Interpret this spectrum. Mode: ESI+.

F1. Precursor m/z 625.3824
{"data": [[123.118, 66, "C9H15+"], [133.101, 64, "C10H13+"], [143.098, 66], [149.133, 66, "C11H17+"], [159.119, 61], [163.057, 195], [173.122, 83], [184.076, 76], [213.183, 70, "C13H25O2+"], [245.918, 67], [265.254, 181, "C18H33O+"], [266.264, 98], [269.176, 77, "C15H25O4+"], [280.264, 98], [283.263, 999, "C18H35O2+"], [284.279, 126], [290.206, 62], [301.277, 137], [316.282, 127], [334.173, 68], [398.284, 71], [425.207, 67], [608.382, 62], [609.403, 72], [622.037, 100], [623.028, 85], [623.306, 86], [623.346, 139]]}
Call: Best ion formula, uncertain: C30H57O13+. This scan alone may not settle the call. It comes off at 296 s.
Structure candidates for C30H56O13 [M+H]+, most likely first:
- CC(CCCCCCCCCCCCCCCC(=O)O)OC1OC(CO)C(O)C(O)C1OC1OC(CO)C(O)C(O)C1O (0.27)
- CCC(CCCCCCCCCCCCCCC(=O)O)OC1OC(CO)C(O)C(O)C1OC1OC(CO)C(O)C(O)C1O (0.09)
- O=C(O)CCCCCCCCCCCCCCCCCOC1OC(CO)C(O)C(O)C1OC1OC(CO)C(O)C(O)C1O (0.08)
- CC(CCCCCCC=CCCCCCCCC(O)O)OC1OC(CO)C(O)C(O)C1OC1OC(CO)C(O)C(O)C1O (0.04)
- something else (0.52)

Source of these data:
Organism or sample type: Homo sapiens
MS platform: maXis
Study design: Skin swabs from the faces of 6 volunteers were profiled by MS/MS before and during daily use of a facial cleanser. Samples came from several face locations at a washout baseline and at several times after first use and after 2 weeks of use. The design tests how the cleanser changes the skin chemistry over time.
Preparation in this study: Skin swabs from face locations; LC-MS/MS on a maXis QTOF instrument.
Time: day 1, 24 hours after first use
Treatment: Colgate facial cleanser
Material: facial skin swab
Project: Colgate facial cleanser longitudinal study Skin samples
Keywords: Facial cleanser, skin, temporal
Repository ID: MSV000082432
